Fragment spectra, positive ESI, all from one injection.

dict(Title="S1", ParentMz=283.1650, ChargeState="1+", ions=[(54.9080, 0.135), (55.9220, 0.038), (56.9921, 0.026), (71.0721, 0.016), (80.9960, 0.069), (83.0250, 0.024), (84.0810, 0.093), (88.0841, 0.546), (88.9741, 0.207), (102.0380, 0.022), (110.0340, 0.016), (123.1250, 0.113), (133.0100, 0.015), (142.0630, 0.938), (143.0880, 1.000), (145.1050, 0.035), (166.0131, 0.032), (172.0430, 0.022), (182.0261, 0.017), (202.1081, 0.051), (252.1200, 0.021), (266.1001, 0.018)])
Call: Tentative composition C14H23N2O4+. This scan alone may not settle the call. Some main peaks are unassigned, so the spectrum may be mixed. It comes off at 10.6 min.

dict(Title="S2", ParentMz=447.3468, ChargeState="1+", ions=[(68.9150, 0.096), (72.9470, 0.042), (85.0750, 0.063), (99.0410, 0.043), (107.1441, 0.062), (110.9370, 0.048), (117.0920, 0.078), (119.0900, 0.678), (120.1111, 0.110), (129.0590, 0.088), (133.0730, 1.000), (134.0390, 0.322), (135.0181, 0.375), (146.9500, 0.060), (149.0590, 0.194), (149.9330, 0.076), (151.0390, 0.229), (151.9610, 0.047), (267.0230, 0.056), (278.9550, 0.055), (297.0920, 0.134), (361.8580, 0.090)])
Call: Tentative composition C28H47O4+. Some main peaks are unassigned, so the spectrum may be mixed. It comes off at 10.9 min.

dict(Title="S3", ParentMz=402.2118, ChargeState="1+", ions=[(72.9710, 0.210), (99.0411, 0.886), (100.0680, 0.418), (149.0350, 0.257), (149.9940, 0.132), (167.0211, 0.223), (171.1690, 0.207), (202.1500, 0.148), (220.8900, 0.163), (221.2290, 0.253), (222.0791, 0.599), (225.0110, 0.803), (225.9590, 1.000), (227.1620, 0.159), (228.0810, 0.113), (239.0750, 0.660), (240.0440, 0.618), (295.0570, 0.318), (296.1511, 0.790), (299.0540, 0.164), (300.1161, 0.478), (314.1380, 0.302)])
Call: Likely siloxane background ion. This scan alone may not settle the call. It comes off at 11.0 min.

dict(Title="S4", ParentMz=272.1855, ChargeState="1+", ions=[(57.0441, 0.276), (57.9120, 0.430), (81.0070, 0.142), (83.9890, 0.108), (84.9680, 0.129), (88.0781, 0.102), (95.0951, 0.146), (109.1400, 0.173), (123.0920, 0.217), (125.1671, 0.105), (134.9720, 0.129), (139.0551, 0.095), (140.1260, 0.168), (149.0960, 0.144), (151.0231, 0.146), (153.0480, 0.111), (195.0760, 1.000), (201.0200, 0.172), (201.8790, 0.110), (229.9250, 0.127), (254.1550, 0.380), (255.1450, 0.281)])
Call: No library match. No confident formula. It comes off at 10.4 min.

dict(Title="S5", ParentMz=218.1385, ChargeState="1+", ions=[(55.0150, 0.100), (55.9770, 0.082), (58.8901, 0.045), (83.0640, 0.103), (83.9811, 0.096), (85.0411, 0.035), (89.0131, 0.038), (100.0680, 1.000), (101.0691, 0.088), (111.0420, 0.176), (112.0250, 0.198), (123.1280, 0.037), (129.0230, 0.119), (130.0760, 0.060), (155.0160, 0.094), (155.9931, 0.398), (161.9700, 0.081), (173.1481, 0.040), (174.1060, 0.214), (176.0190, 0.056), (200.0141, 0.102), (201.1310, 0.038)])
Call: Tentative composition C10H20NO4+. Some main peaks are unassigned, so the spectrum may be mixed. It comes off at 10.4 min.

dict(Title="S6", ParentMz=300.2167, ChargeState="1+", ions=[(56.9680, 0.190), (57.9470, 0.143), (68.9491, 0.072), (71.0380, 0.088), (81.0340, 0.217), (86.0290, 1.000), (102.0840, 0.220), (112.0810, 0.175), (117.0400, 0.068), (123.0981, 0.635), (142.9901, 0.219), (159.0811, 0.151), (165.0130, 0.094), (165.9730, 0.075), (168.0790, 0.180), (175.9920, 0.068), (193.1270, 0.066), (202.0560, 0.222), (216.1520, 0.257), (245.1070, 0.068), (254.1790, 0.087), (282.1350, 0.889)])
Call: Tentative composition C16H30NO4+. This scan alone may not settle the call. Some main peaks are unassigned, so the spectrum may be mixed. It comes off at 10.8 min.

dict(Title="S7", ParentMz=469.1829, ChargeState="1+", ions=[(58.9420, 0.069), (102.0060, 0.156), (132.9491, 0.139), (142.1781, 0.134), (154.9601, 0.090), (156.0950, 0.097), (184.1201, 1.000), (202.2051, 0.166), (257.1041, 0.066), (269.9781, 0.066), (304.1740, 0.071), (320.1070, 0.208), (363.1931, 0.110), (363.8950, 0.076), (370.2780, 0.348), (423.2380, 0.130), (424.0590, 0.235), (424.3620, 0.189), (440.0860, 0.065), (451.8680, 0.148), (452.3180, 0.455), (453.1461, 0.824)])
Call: Tentative composition C24H30NaO8+. This scan alone may not settle the call. Some main peaks are unassigned, so the spectrum may be mixed. It comes off at 11.0 min.

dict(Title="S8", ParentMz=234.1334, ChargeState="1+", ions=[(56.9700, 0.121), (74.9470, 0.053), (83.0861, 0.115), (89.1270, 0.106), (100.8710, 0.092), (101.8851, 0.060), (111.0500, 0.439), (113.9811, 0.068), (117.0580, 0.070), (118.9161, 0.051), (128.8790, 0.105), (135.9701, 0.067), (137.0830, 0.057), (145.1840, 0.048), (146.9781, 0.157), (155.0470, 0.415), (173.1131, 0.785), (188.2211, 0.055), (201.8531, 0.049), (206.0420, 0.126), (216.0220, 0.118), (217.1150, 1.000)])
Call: Tentative composition C10H20NO5+. Some main peaks are unassigned, so the spectrum may be mixed. It comes off at 10.5 min.

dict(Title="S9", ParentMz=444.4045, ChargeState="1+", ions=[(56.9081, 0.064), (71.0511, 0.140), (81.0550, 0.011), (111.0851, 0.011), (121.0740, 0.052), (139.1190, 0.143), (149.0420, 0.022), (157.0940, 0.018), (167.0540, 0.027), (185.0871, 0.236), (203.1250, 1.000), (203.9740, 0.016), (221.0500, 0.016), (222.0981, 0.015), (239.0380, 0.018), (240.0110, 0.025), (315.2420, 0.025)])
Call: The ion is C26H54NO4+. This scan alone may not settle the call. Some main peaks are unassigned, so the spectrum may be mixed. It comes off at 11.0 min.

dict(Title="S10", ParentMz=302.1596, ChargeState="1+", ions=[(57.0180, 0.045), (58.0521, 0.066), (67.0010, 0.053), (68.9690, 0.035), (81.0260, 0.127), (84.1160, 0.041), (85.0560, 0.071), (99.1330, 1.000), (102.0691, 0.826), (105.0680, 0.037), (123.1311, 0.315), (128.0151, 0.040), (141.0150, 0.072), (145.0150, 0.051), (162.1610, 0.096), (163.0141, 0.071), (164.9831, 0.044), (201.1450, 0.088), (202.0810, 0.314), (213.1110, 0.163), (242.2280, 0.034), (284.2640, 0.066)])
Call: The ion is C14H24NO6+. This scan alone may not settle the call. Some main peaks are unassigned, so the spectrum may be mixed. It comes off at 10.5 min.

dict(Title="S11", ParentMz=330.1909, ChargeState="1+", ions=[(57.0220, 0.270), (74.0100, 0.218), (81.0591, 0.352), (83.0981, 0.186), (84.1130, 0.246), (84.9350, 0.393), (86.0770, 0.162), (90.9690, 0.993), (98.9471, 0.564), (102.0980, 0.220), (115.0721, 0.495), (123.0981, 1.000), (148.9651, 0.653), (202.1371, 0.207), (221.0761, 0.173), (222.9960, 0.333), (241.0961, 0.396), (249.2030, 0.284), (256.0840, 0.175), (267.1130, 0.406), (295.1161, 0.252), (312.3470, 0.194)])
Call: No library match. No confident formula. It comes off at 10.4 min.

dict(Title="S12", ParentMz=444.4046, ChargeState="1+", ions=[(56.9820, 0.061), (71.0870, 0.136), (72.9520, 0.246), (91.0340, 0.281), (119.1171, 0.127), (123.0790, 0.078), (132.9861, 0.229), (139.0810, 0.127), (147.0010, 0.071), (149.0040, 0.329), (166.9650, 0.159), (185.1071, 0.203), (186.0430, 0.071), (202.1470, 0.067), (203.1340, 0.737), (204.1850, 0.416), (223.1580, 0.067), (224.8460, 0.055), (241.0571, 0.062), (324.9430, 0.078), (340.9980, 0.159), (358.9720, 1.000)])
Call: Tentative composition C26H54NO4+. This scan alone may not settle the call. Some main peaks are unassigned, so the spectrum may be mixed. It comes off at 10.6 min.

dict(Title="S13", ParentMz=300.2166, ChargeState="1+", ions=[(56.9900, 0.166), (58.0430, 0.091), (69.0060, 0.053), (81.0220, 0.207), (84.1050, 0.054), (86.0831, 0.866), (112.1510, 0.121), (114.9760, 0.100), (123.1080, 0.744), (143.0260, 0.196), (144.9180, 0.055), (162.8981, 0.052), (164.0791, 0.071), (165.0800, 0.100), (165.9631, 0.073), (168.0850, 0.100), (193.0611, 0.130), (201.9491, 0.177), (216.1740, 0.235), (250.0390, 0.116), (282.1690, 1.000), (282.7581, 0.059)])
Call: Tentative composition C16H30NO4+. This scan alone may not settle the call. Some main peaks are unassigned, so the spectrum may be mixed. It comes off at 10.4 min.

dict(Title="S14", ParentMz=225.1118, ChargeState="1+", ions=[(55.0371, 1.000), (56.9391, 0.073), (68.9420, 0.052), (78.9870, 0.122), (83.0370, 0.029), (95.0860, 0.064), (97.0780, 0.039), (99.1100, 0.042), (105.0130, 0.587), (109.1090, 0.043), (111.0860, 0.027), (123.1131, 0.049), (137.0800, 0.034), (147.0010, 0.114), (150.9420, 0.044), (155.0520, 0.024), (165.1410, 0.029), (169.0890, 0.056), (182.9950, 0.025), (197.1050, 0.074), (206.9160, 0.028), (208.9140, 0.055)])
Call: The ion is C12H17O4+. This scan alone may not settle the call. It comes off at 11.0 min.

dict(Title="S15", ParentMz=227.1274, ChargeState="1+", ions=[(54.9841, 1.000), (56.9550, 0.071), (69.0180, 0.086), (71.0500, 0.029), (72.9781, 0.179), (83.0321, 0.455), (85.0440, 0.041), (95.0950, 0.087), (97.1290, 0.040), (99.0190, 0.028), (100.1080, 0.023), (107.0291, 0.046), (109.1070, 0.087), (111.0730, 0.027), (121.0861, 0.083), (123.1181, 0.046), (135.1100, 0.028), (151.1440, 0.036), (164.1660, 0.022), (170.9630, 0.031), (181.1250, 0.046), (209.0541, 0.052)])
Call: The ion is C12H19O4+. This scan alone may not settle the call. Some main peaks are unassigned, so the spectrum may be mixed. It comes off at 10.7 min.

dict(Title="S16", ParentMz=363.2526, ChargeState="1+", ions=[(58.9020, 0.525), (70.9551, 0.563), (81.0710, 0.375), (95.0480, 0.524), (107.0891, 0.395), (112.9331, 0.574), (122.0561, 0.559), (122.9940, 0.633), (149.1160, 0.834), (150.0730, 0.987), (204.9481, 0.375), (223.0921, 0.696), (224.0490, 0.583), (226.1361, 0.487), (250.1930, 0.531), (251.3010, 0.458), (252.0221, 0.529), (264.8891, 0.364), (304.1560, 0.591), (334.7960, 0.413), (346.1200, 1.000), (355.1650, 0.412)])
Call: Tentative composition C22H35O4+. Some main peaks are unassigned, so the spectrum may be mixed. It comes off at 10.9 min.

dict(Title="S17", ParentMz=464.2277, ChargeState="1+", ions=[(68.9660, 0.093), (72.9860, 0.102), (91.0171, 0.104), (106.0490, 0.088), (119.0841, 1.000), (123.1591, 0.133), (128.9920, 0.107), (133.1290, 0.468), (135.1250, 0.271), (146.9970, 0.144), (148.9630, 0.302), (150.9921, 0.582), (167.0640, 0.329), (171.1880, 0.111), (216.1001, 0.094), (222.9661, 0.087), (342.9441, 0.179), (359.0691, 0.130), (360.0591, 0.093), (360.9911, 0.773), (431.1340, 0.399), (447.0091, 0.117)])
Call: The ion is C24H34NO8+. This scan alone may not settle the call. Some main peaks are unassigned, so the spectrum may be mixed. It comes off at 10.4 min.

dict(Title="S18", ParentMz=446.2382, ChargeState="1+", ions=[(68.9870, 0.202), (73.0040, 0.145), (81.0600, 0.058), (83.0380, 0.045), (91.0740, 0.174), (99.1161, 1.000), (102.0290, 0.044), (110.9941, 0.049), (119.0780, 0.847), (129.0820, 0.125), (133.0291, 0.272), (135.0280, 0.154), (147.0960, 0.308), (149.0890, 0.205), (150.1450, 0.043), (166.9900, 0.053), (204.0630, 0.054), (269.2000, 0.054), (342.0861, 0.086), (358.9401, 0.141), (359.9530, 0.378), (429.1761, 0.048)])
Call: Tentative composition C21H36NO9+. This scan alone may not settle the call. It comes off at 10.6 min.

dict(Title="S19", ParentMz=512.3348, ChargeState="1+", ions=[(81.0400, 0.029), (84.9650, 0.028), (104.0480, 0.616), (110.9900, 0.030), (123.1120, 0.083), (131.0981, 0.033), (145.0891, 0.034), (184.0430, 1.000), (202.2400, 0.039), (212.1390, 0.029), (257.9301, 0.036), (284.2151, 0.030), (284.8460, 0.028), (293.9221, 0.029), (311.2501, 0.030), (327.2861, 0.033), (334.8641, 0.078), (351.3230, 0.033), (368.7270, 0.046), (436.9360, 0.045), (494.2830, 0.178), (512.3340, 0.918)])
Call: Tentative composition C24H51NO8P+. It comes off at 10.4 min.

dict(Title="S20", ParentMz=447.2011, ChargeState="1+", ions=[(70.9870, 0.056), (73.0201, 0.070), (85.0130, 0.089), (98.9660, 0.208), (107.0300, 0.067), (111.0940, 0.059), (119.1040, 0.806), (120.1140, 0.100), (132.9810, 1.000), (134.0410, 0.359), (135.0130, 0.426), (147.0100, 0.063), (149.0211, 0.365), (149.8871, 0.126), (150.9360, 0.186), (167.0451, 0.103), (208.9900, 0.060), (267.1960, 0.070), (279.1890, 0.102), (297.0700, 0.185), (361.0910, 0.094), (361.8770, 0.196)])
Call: Tentative composition C24H31O8+. This scan alone may not settle the call. Some main peaks are unassigned, so the spectrum may be mixed. It comes off at 10.9 min.

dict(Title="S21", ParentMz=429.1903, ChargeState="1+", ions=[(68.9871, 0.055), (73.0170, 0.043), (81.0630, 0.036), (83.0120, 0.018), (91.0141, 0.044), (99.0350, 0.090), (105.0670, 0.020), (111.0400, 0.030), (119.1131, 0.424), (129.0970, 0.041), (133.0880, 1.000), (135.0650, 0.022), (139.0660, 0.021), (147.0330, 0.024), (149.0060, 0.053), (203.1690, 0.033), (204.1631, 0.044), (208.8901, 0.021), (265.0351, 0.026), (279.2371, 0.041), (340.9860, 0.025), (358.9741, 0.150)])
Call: Tentative composition C24H29O7+. Another ion of the same compound would help confirm this. Some main peaks are unassigned, so the spectrum may be mixed. It comes off at 10.9 min.

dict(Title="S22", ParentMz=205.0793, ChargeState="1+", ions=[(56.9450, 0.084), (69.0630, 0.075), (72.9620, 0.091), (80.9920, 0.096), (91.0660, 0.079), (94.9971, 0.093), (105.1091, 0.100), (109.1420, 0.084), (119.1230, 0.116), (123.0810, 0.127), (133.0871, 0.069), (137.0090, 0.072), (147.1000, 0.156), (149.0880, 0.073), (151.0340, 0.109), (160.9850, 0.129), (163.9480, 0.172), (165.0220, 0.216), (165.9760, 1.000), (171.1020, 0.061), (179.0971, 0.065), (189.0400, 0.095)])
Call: Tentative composition C11H13N2S+. This scan alone may not settle the call. Some main peaks are unassigned, so the spectrum may be mixed. It comes off at 10.9 min.

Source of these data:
Organism: Homo sapiens
Mass spectrometer: Orbitrap Eclipse
Method: MS/MS in quadrupole linear ion trap
Material: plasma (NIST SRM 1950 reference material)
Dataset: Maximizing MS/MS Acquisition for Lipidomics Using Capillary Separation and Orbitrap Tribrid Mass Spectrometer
Keywords: lipidomics, nanoLC, tribrid instrument
Accession: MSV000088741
